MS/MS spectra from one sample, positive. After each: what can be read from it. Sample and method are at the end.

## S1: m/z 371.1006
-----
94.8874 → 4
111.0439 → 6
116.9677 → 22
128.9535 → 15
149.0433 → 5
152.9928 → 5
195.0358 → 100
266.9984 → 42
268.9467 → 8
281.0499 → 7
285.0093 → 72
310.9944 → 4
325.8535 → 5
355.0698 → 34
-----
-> Likely siloxane background ion. Confidence 0.95. Retention 16.4 min.

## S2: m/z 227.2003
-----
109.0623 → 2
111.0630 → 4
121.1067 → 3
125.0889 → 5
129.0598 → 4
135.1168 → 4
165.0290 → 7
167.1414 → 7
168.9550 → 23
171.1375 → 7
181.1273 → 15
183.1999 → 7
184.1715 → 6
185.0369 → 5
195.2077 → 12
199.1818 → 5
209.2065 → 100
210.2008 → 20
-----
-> Tentative composition C14H27O2+. Another ion of the same compound would help confirm this. Some main peaks are unassigned, so the spectrum may be mixed. Retention 16.4 min.

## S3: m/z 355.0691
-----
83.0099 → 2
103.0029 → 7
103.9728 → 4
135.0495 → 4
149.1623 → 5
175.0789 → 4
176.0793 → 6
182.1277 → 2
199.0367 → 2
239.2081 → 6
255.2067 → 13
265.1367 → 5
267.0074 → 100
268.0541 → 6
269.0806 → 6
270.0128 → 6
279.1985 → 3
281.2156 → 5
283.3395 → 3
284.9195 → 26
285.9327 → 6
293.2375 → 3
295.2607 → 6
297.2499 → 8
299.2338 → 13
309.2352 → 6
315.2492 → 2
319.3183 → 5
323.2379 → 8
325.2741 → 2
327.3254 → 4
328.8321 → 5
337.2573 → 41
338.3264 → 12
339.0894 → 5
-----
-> Likely siloxane background ion. This scan alone may not settle the call. Confidence 0.93. Retention 16.5 min.

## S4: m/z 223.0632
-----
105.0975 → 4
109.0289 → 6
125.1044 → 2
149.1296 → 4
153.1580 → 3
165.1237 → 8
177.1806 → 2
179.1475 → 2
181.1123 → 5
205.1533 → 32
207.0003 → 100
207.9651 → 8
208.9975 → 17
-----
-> Likely siloxane background ion. This scan alone may not settle the call. Confidence 0.93. Retention 16.6 min.

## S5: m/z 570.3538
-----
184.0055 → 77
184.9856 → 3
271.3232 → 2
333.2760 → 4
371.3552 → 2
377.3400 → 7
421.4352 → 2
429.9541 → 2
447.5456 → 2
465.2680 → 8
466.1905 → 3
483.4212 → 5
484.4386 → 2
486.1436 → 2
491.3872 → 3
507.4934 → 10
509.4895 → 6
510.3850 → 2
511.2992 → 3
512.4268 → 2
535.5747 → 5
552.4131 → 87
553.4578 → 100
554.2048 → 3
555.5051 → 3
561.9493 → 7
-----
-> Tentative composition C30H53NO7P+. This scan alone may not settle the call. Some main peaks are unassigned, so the spectrum may be mixed. Retention 16.7 min.

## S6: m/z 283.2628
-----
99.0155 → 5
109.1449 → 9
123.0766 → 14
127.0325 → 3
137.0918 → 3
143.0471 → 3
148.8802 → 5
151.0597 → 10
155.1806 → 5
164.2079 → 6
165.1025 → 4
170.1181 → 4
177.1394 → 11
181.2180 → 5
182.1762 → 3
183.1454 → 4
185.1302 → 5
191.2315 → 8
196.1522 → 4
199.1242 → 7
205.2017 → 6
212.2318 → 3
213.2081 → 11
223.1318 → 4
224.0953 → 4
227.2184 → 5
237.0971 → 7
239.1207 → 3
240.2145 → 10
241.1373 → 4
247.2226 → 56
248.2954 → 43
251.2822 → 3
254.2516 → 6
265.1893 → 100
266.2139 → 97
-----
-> Tentative composition C18H35O2+. Some main peaks are unassigned, so the spectrum may be mixed. Retention 16.7 min.

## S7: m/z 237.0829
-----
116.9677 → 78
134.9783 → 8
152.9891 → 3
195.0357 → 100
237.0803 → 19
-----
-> Reads as calcium adduct ion (CaC8H21O3S+). Confidence 0.93. Retention 16.8 min.

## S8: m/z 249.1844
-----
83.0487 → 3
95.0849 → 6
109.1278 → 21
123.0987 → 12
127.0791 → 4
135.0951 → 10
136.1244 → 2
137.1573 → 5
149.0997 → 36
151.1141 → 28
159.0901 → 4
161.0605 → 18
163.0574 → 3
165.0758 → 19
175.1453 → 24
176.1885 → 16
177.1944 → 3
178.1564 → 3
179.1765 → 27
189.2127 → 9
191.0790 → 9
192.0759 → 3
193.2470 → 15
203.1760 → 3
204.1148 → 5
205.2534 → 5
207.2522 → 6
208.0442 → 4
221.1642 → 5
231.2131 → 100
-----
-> Ion formula C16H25O2+; adduct and structure open. This scan alone may not settle the call. Some main peaks are unassigned, so the spectrum may be mixed. Retention 16.9 min.

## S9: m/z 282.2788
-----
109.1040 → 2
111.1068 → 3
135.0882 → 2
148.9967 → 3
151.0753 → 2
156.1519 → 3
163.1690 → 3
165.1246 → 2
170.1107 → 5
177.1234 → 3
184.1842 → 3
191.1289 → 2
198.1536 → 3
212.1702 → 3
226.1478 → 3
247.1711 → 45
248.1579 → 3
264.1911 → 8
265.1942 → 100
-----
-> Tentative composition C18H36NO+. Some main peaks are unassigned, so the spectrum may be mixed. Retention 16.9 min.

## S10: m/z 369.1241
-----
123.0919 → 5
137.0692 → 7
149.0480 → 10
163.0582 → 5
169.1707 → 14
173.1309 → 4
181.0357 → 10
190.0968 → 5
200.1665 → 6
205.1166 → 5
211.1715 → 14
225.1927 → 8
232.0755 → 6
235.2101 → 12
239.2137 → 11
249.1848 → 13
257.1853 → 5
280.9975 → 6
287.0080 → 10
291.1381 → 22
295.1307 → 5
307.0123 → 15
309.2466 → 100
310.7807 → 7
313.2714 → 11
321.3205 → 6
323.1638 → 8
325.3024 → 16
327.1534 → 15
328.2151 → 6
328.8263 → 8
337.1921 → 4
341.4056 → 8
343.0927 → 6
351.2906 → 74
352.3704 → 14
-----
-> Ion formula C21H22O4P+; adduct and structure open. This scan alone may not settle the call. Retention 17.1 min.

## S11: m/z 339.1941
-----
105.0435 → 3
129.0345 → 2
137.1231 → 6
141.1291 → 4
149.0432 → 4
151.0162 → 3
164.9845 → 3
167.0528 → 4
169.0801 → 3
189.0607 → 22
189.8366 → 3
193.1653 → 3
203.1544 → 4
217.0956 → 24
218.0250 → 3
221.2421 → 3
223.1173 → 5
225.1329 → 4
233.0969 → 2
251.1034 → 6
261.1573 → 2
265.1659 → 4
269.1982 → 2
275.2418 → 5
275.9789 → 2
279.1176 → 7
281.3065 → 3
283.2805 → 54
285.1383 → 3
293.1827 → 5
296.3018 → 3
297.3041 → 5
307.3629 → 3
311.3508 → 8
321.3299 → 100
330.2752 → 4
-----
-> Ion formula C22H27O3+; adduct and structure open. This scan alone may not settle the call. Some main peaks are unassigned, so the spectrum may be mixed. Retention 17.1 min.

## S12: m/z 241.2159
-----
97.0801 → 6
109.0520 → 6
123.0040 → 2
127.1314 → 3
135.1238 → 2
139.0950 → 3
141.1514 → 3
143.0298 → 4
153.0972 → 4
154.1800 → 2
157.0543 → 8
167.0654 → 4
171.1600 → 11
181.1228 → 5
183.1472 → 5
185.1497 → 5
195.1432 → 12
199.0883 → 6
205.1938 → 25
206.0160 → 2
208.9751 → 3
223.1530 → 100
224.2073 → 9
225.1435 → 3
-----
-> Tentative composition C15H29O2+. Some main peaks are unassigned, so the spectrum may be mixed. Retention 17.2 min.

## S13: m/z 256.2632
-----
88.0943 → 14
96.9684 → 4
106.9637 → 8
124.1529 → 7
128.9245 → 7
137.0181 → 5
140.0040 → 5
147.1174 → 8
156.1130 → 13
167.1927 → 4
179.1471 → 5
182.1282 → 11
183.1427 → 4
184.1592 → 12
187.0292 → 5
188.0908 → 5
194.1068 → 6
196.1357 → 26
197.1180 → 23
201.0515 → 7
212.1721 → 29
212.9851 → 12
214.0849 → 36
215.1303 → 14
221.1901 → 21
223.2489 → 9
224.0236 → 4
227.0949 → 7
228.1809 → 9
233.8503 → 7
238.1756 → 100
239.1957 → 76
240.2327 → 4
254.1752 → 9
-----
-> Tentative composition C16H34NO+. This scan alone may not settle the call. Retention 17.3 min.

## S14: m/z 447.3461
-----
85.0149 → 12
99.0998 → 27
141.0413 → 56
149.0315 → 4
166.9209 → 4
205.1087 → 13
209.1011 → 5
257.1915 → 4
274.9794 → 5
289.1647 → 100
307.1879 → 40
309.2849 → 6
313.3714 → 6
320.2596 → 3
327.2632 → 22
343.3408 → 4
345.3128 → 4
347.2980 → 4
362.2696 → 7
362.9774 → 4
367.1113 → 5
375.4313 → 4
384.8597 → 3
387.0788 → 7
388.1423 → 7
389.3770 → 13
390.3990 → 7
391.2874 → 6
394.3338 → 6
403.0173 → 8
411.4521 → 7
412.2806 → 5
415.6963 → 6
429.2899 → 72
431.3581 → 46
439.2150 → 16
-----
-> Tentative composition C28H47O4+. Some main peaks are unassigned, so the spectrum may be mixed. Retention 17.3 min.

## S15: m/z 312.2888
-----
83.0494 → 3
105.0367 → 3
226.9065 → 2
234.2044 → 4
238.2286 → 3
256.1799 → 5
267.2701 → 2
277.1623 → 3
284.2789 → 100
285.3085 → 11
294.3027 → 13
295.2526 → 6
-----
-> Tentative composition C19H38NO2+. Some main peaks are unassigned, so the spectrum may be mixed. Retention 17.4 min.

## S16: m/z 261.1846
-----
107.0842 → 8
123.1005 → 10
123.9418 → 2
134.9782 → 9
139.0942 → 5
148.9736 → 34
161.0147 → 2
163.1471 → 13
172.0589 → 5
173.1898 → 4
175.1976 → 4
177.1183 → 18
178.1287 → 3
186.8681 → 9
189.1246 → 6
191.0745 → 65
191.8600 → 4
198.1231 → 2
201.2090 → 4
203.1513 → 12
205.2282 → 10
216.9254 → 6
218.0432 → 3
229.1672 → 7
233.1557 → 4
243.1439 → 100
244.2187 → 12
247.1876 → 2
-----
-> Ion formula C17H25O2+; adduct and structure open. This scan alone may not settle the call. Some main peaks are unassigned, so the spectrum may be mixed. Retention 17.5 min.

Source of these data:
Sample origin: Homo sapiens
Instrument: LTQ Orbitrap Velos
Time: 0 hours
Treatment: mock infection
Material: Calu-3 2B4 cells
Method: lipidomics, positive mode
Project: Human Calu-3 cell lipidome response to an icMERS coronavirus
